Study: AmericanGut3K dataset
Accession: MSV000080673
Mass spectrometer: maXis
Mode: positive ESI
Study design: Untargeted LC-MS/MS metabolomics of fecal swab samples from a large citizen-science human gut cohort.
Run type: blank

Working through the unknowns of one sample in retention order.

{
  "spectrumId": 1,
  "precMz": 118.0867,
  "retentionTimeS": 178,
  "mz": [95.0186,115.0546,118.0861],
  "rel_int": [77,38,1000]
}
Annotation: Tentative composition C5H12NO2+.

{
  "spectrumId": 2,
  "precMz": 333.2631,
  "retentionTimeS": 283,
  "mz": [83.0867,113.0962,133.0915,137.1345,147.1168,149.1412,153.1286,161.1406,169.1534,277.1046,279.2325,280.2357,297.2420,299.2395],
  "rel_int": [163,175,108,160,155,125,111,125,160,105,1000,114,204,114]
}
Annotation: C18H37O5+; most likely C18H36O5 as [M+H]+. No structure assigned. Likely class: Fatty Acyls. Confidence 0.70.
Chance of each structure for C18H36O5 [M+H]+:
0.10 Isophloionolic acid, O=C(O)CCCCCCCC(O)C(O)CCCCCCCCO
0.06 9,10,13-trihydroxystearic acid, CCCCCC(O)CCC(O)C(O)CCCCCCCC(=O)O
0.06 9,10,12-trihydroxyoctadecanoic acid, CCCCCCC(O)CC(O)C(O)CCCCCCCC(=O)O
0.04 10,13,16-trihydroxyoctadecanoic acid, CCC(O)CCC(O)CCC(O)CCCCCCCCC(=O)O
0.74 none of these
Peaks:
113.0962 C7H13O+
147.1168 C11H15+
279.2325 C18H31O2+ (loss of 3 H2O)
297.2420 C18H33O3+ (loss of 2 H2O)

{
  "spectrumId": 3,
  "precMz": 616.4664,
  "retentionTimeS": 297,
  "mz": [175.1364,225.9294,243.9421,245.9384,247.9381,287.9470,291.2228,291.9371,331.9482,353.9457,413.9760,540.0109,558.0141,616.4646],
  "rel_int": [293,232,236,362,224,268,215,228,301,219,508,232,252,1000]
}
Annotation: Tentative composition C30H66NO11+. A better scan would help confirm this. Much of the strong signal is not assigned to this ion.
